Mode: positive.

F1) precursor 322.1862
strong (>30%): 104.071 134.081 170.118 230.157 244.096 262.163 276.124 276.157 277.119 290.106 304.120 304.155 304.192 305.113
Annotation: Ion formula C14H28NO7+; adduct and structure open. This scan alone may not settle the call. RT = 196 s

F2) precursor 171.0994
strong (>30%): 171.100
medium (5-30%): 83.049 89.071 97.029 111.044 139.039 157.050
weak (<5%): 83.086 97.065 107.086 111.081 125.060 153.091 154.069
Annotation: Ion formula C7H16NaO3+; adduct and structure open. This ion alone may not settle the call. RT = 196 s

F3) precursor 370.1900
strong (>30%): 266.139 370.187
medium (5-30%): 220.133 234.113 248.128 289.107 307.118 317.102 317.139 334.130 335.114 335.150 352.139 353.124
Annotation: Likely metal adduct ion. RT = 199 s

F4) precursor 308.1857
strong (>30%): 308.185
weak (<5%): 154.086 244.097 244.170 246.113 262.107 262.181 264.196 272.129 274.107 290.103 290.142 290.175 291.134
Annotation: Ion formula C17H26NO4+; adduct and structure open. This scan alone may not settle the call. RT = 201 s.
Peak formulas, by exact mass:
  308.185: C17H26NO4+ precursor
  290.175: C17H24NO3+ loss of H2O
  264.196: C16H26NO2+ loss of CO2
  262.181: C16H24NO2+ loss of CH2O2
  246.113: C14H16NO3+ loss of C3H10O
  244.170: C16H22NO+ loss of CH2O2 + H2O
  154.086: C8H12NO2+

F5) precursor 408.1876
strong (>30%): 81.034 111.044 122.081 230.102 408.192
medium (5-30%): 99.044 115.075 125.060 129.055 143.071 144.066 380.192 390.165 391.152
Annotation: Neutral losses: CO to 380.192. Tentative formulas, best first: C17H30NO10+ 0.84. Under C17H30NO10+: main product ions: 380.192 C16H30NO9+, 230.102 C10H16NO5+, 143.071 C7H11O3+, 129.055 C6H9O3+, 125.060 C7H9O2+, 115.075 C6H11O2+, 111.044 C6H7O2+, 99.044 C5H7O2+, 81.034 C5H5O+. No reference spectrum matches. RT = 204 s

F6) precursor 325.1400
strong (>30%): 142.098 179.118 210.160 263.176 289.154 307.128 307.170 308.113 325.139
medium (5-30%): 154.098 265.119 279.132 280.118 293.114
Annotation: Ion formula probably C15H21N2O6+. This scan alone may not settle the call. RT = 207 s

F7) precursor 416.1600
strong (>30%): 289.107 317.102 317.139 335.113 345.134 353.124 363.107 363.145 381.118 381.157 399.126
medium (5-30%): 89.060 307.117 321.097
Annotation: Low-mass fragments fit 89.060 C4H9O2+. Often a marker: 89.060 (polyethylene glycol unit); isomers are possible. No formula scored well. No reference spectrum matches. RT = 208 s

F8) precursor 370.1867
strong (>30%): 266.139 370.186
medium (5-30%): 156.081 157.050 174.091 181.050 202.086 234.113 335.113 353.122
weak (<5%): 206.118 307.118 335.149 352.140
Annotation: Ion formula probably C18H28NO7+. This scan alone may not settle the call. RT = 208 s.
Peak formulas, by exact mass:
  370.186: C18H28NO7+ precursor
  266.139: C14H20NO4+
  234.113: C13H16NO3+
  202.086: C12H12NO2+
  181.050: C9H9O4+
  174.091: C11H12NO+
  157.050: C7H9O4+
  156.081: C11H10N+

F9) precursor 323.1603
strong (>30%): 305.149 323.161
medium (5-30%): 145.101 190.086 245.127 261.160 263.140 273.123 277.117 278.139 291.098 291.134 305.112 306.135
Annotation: Ion formula probably C16H23N2O5+. RT = 208 s.
Peak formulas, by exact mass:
  323.161: C16H23N2O5+ precursor
  306.135: C16H20NO5+ loss of NH3
  305.149: C16H21N2O4+ loss of H2O
  291.134: C15H19N2O4+ loss of CH4O
  278.139: C15H20NO4+ loss of CH3NO
  273.123: C15H17N2O3+ loss of CH6O2
  263.140: C14H19N2O3+ loss of C2H4O2
  261.160: C15H21N2O2+ loss of CH2O3
  190.086: C11H12NO2+
  145.101: C11H13+

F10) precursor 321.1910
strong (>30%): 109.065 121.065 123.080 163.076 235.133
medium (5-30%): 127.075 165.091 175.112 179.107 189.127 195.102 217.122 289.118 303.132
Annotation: Tentative formulas, best first: C15H29O7+ 0.65. If right, neutral C15H28O7, [M+H]+. Under C15H29O7+: peaks explained: 235.133 C14H19O3+, 217.122 C14H17O2+, 189.127 C13H17O+, 175.112 C12H15O+, 165.091 C10H13O2+, 163.076 C10H11O2+, 127.075 C7H11O2+, 123.080 C8H11O+, 121.065 C8H9O+, 109.065 C7H9O+. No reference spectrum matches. RT = 209 s

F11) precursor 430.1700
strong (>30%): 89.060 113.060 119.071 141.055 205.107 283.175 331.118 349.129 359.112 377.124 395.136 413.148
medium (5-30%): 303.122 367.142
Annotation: Ion formula probably C19H28NO10+. RT = 210 s.
Peak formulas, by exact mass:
  377.124: C19H21O8+ loss of 2 H2O + NH3
  359.112: C19H19O7+ loss of H9NO3
  349.129: C18H21O7+ loss of CH7NO3
  331.118: C18H19O6+ loss of CH9NO4
  303.122: C17H19O5+
  205.107: C9H17O5+
  141.055: C7H9O3+
  119.071: C5H11O3+
  113.060: C6H9O2+
  89.060: C4H9O2+

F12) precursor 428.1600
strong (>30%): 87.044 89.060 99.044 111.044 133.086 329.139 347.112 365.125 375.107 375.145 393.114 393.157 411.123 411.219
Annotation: Likely metal adduct ion. This scan alone may not settle the call. RT = 210 s

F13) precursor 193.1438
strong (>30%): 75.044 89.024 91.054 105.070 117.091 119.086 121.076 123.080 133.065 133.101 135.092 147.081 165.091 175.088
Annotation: Ion formula C9H21O4+; adduct and structure open. This scan alone may not settle the call. RT = 210 s

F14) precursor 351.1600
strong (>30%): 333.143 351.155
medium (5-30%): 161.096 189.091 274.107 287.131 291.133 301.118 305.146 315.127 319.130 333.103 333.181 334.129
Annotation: No formula scored well. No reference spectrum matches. RT = 211 s

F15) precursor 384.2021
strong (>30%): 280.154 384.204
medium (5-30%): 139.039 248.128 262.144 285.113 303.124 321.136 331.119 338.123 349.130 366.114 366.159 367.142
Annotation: Low-mass fragments fit 139.039 C7H7O3+. No formula scored well. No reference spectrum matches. RT = 219 s

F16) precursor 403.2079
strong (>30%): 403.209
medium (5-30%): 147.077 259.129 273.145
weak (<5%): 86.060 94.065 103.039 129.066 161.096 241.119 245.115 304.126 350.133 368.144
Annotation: Ion formula probably C18H31N2O8+. This ion alone may not settle the call. RT = 220 s.
Peak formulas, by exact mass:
  403.209: C18H31N2O8+ precursor
  273.145: C12H21N2O5+
  259.129: C11H19N2O5+
  241.119: C11H17N2O4+
  161.096: C11H13O+
  147.077: C5H11N2O3+
  129.066: C5H9N2O2+
  103.039: C4H7O3+
  94.065: C6H8N+
  86.060: C4H8NO+

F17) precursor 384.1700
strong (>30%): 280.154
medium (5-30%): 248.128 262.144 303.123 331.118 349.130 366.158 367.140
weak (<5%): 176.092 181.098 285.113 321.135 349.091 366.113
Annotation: Reads as calcium adduct ion (CaC17H30NO6+). RT = 222 s

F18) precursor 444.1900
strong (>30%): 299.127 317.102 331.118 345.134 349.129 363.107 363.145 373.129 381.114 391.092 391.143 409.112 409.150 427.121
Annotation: No formula scored well. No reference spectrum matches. RT = 226 s

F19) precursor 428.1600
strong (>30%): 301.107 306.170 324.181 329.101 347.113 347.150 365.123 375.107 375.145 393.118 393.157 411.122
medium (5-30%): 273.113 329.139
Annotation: Likely metal adduct ion. RT = 230 s

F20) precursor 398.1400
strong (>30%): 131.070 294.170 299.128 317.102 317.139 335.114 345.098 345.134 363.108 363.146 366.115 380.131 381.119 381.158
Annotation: Neutral losses: H2O to 380.131. Low-mass fragments fit 131.070 C6H11O3+. No formula scored well. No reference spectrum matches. RT = 231 s

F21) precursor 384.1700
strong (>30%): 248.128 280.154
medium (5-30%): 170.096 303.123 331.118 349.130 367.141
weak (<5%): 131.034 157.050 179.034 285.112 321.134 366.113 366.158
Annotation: Reads as calcium adduct ion (CaC17H30NO6+). RT = 235 s

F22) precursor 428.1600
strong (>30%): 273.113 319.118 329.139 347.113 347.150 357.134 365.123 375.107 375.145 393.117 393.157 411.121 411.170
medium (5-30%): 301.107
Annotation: Likely metal adduct ion. RT = 236 s

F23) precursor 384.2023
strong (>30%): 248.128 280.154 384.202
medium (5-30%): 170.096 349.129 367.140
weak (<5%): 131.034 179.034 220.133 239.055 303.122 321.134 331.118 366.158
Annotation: Ion formula probably C19H30NO7+. The call may need more than this one scan. RT = 236 s.
Peak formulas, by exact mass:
  384.202: C19H30NO7+ precursor
  280.154: C15H22NO4+
  248.128: C14H18NO3+
  170.096: C12H12N+

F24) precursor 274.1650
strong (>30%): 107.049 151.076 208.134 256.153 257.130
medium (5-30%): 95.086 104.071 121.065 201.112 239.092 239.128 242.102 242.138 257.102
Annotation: Ion formula probably C13H24NO5+. RT = 237 s.
Peak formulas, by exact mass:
  239.128: C13H19O4+ loss of H2O + NH3
  208.134: C12H18NO2+ loss of CH6O3
  201.112: C10H17O4+ loss of C3H7NO
  121.065: C8H9O+
  107.049: C7H7O+
  104.071: C4H10NO2+
  95.086: C7H11+

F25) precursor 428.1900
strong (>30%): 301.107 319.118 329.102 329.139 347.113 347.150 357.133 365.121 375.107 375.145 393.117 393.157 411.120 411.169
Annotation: Ion formula C20H30NO9+; adduct and structure open. RT = 240 s.
Peak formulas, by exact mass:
  375.145: C20H23O7+ loss of 2 H2O + NH3
  357.133: C20H21O6+ loss of H9NO3
  347.150: C19H23O6+ loss of CH7NO3
  347.113: C18H19O7+ loss of C2H11NO2
  329.139: C19H21O5+ loss of CH9NO4
  329.102: C18H17O6+ loss of C2H13NO3
  319.118: C17H19O6+
  301.107: C17H17O5+

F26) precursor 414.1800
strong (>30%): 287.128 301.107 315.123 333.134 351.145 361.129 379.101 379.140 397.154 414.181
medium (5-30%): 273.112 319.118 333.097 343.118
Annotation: Likely metal adduct ion. RT = 241 s

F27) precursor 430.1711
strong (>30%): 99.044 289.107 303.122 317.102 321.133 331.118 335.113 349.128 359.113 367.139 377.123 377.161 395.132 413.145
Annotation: Ion C19H28NO10+, likely [M+NH4]+ of C19H24O10; structure open. RT = 242 s.
Peak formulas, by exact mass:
  413.145: C19H25O10+ loss of NH3
  377.123: C19H21O8+ loss of 2 H2O + NH3
  367.139: C18H23O8+ loss of CH5NO2
  359.113: C19H19O7+ loss of H9NO3
  349.128: C18H21O7+ loss of CH7NO3
  335.113: C17H19O7+ loss of C2H9NO3
  331.118: C18H19O6+ loss of CH9NO4
  321.133: C17H21O6+
  317.102: C17H17O6+
  303.122: C17H19O5+
  289.107: C16H17O5+
  99.044: C5H7O2+

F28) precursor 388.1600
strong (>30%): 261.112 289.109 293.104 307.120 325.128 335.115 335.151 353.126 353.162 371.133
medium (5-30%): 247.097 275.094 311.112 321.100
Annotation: Ion formula C17H26NO9+; adduct and structure open. This scan alone may not settle the call. RT = 244 s

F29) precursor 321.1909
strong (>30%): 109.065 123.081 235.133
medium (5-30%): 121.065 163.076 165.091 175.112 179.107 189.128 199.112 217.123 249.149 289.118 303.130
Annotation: Tentative formulas, best first: C15H29O7+ 0.53. If right, neutral C15H28O7, [M+H]+. Under C15H29O7+: main product ions: 249.149 C15H21O3+, 235.133 C14H19O3+, 217.123 C14H17O2+, 189.128 C13H17O+, 175.112 C12H15O+, 165.091 C10H13O2+, 163.076 C10H11O2+, 123.081 C8H11O+, 121.065 C8H9O+, 109.065 C7H9O+. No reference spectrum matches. RT = 247 s

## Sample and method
Source given for the study: environmental samples
Acquired on: Q Exactive
Study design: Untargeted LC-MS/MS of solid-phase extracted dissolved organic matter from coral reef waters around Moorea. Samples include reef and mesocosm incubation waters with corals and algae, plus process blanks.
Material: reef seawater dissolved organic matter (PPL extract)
Setting: coral reef, Moorea
Extract: solid-phase extraction (PPL)
Title: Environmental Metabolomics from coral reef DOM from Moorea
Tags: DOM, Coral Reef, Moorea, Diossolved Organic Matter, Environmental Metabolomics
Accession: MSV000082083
